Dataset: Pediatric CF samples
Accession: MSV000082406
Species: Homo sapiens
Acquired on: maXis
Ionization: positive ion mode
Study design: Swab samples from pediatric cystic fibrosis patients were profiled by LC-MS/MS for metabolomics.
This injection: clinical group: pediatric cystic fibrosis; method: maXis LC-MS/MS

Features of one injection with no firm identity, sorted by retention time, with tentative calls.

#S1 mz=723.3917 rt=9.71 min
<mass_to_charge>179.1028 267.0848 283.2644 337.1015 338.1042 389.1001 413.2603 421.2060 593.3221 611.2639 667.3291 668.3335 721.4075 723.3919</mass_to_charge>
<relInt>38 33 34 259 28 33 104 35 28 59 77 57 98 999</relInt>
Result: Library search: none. Formula: undetermined. Precursor loses C4H8 to 667.3291.

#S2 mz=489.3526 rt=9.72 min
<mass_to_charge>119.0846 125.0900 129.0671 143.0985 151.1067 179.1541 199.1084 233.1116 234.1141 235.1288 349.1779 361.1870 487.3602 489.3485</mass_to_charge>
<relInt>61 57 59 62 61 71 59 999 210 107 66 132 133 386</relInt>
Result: Tentative composition C28H50NaO5+. A better scan would help confirm this. Much of the strong signal is not assigned to this ion.

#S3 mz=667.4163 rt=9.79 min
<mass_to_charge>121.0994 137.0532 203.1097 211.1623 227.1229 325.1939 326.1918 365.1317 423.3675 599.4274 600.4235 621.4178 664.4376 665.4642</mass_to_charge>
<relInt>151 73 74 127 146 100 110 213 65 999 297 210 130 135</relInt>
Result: Tentative composition C38H60NaO8+. A better scan would help confirm this. Estimated probability 0.80.
Peak formulas, by exact mass: 325.1939 C25H25+

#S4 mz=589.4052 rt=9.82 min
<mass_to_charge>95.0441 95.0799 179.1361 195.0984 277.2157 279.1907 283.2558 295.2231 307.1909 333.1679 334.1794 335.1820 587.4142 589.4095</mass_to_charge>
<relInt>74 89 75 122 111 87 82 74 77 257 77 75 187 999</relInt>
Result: Tentative composition C35H57O7+. A better scan would help confirm this.

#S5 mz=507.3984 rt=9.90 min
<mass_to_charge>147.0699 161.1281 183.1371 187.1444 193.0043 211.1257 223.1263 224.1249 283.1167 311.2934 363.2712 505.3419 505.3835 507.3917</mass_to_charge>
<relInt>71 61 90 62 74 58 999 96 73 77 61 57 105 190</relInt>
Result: Tentative composition C29H56NaO5+. A better scan would help confirm this. Much of the strong signal is not assigned to this ion.

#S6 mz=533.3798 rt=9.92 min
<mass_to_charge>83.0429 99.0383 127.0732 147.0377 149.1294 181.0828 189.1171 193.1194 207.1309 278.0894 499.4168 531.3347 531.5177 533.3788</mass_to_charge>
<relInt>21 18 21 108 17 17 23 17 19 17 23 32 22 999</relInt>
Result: Tentative composition C30H54NaO6+. This ion alone may not settle the call.

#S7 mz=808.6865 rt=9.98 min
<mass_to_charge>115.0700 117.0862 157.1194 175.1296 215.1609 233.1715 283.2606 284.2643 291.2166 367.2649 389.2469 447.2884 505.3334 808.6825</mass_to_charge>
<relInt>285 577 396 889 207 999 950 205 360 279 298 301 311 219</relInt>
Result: Tentative composition C45H94NO10+. A better scan would help confirm this. Much of the strong signal is not assigned to this ion.

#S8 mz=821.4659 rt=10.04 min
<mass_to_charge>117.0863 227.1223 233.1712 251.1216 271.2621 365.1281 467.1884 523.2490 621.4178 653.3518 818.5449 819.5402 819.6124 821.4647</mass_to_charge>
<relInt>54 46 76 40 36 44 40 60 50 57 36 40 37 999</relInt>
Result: Tentative composition C42H70NaO14+. A better scan would help confirm this.

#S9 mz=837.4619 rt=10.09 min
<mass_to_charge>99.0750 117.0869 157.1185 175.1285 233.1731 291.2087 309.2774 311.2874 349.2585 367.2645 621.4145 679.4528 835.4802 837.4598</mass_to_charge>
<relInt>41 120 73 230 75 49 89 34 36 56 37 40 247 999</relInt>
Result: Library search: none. Formula: undetermined.

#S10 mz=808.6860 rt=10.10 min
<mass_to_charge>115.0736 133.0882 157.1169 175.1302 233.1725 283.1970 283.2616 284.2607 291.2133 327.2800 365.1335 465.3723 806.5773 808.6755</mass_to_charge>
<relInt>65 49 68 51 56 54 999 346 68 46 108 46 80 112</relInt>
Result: Tentatively CCCCCCCCCCCCCCCC(=O)OCCOCCOCCOCCOCCOCCOCCOCCOCCCCCCCCCCCCC or a related isomer (C45H90O10, [M+NH4]+). A better scan would help confirm this. Estimated probability 0.70.
Candidates for C45H90O10 [M+NH4]+, with the chance of each: CCCCCCCCCCCCCCCC(=O)OCCOCCOCCOCCOCCOCCOCCOCCOCCCCCCCCCCCCC 70% | none of these 30%
Peak formulas, by exact mass: 283.2616 C18H35O2+ | 808.6755 C45H94NO10+ precursor

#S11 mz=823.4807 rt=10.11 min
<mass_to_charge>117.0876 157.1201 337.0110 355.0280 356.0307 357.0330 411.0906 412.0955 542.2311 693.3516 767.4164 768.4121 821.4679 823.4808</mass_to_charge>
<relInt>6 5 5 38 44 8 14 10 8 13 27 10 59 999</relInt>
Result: Tentative composition C42H72NaO14+. A better scan would help confirm this.

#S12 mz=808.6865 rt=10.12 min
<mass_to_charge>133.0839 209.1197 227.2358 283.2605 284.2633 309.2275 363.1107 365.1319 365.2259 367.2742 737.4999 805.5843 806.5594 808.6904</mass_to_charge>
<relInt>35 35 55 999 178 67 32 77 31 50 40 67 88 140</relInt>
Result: Tentative composition C45H94NO10+. A better scan would help confirm this.

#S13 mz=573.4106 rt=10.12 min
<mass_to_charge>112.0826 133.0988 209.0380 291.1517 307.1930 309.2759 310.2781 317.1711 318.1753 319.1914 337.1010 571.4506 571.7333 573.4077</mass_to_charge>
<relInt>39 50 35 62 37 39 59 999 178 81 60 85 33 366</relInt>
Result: Tentative composition C33H58NaO6+. Estimated probability 0.84.
Peak formulas, by exact mass: 317.1711 C17H26NaO4+ | 573.4077 C33H58NaO6+ precursor

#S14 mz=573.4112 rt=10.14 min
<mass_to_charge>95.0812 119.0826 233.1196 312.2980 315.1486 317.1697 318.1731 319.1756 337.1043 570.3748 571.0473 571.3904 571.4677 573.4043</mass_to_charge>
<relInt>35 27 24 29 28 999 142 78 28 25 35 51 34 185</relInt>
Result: Tentative composition C33H58NaO6+. A better scan would help confirm this. Estimated probability 0.82.
Peak formulas, by exact mass: 317.1697 C17H26NaO4+ | 573.4043 C33H58NaO6+ precursor

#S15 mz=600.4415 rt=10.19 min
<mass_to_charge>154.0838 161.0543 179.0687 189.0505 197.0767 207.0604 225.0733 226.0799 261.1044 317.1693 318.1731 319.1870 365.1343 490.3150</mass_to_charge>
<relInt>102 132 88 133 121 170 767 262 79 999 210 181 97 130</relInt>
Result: Tentative composition C33H62NO8+. A better scan would help confirm this. Much of the strong signal is not assigned to this ion.

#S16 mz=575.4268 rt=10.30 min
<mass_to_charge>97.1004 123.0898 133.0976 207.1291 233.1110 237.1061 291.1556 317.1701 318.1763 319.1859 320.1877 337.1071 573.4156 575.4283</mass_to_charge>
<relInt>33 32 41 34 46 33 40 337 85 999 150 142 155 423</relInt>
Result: Tentative composition C33H60NaO6+. Estimated probability 0.54.
Peak formulas, by exact mass: 291.1556 C15H24NaO4+ | 317.1701 C17H26NaO4+ | 319.1859 C17H28NaO4+ | 575.4283 C33H60NaO6+ precursor

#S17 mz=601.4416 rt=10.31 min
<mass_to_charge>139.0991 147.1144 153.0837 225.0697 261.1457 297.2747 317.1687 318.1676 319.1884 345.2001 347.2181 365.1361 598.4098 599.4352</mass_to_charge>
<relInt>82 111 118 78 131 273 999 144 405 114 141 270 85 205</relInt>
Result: Tentative composition C37H61O6+. A better scan would help confirm this. Much of the strong signal is not assigned to this ion.

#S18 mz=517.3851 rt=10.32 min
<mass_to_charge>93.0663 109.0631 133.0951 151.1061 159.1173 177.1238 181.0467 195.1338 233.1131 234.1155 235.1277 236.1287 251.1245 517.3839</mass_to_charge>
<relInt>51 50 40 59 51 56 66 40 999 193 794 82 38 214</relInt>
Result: Tentative composition C30H54NaO5+. This ion alone may not settle the call. Estimated probability 0.68.
Peak formulas, by exact mass: 109.0631 C5H10NaO+ | 159.1173 C12H15+ | 177.1238 C10H18NaO+ | 181.0467 C7H10NaO4+ | 233.1131 C12H18NaO3+

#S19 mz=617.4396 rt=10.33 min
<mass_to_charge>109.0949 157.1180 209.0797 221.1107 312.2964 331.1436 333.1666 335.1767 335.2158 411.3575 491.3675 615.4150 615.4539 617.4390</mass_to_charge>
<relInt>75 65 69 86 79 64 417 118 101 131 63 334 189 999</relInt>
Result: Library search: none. Formula: undetermined.

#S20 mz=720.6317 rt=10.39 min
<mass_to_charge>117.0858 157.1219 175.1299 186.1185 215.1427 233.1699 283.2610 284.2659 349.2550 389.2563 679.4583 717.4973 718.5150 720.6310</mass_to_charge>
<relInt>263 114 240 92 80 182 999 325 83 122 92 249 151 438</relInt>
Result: Tentative composition C41H86NO8+. A better scan would help confirm this.

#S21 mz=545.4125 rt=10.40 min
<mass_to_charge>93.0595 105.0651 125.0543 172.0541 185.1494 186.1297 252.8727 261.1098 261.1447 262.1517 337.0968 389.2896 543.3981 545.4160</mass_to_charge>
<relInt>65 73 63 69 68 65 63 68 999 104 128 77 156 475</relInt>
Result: Tentative composition C32H58NaO5+. A better scan would help confirm this. Estimated probability 0.75.
Peak formulas, by exact mass: 261.1098 C13H18NaO4+ | 261.1447 C14H22NaO3+ | 545.4160 C32H58NaO5+ precursor

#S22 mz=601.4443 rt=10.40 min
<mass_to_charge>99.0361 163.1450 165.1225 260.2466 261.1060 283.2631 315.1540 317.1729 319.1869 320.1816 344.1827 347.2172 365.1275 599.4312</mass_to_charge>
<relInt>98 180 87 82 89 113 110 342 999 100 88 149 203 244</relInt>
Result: Tentative composition C37H61O6+. A better scan would help confirm this. Much of the strong signal is not assigned to this ion.

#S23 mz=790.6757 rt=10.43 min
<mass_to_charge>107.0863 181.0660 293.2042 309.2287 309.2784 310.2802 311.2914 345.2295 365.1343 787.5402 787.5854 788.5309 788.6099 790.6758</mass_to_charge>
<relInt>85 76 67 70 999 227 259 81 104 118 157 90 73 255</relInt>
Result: Tentative composition C45H92NO9+. A better scan would help confirm this. Estimated probability 0.71.
Peak formulas, by exact mass: 309.2784 C20H37O2+ | 790.6758 C45H92NO9+ precursor

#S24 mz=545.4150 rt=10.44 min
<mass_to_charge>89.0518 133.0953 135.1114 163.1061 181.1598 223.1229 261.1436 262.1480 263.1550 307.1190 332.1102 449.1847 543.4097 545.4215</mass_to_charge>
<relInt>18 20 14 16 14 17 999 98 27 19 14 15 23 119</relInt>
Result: Tentative composition C32H58NaO5+. A better scan would help confirm this.

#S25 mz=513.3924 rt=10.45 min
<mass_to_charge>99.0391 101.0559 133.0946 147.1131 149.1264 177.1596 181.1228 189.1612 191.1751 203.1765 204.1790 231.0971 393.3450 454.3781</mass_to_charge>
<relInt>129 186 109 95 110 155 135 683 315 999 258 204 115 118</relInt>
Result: Ion formula C33H53O4+; adduct and structure open. Much of the strong signal is not assigned to this ion.

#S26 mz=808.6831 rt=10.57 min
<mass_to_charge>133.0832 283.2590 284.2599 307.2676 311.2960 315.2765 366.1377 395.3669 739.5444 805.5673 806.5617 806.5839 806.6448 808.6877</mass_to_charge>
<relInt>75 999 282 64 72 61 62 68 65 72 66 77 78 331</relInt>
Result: Tentative composition C45H94NO10+. A better scan would help confirm this. Much of the strong signal is not assigned to this ion.

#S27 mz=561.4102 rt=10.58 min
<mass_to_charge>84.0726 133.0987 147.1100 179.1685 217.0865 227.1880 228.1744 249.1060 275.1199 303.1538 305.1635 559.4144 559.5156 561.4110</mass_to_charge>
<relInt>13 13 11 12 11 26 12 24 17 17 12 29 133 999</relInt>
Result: Tentative composition C34H57O6+. A better scan would help confirm this.

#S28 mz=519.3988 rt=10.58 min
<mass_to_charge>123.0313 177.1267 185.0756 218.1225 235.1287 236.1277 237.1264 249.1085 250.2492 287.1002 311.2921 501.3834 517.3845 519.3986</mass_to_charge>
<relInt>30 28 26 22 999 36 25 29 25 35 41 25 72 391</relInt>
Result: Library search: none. Formula candidates: C27H55N2O7+ 0.46.

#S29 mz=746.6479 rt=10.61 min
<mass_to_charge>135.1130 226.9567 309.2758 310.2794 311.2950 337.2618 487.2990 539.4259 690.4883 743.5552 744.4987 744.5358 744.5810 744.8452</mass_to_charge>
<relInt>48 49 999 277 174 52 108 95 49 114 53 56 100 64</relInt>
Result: Tentative composition C43H88NO8+. This ion alone may not settle the call.
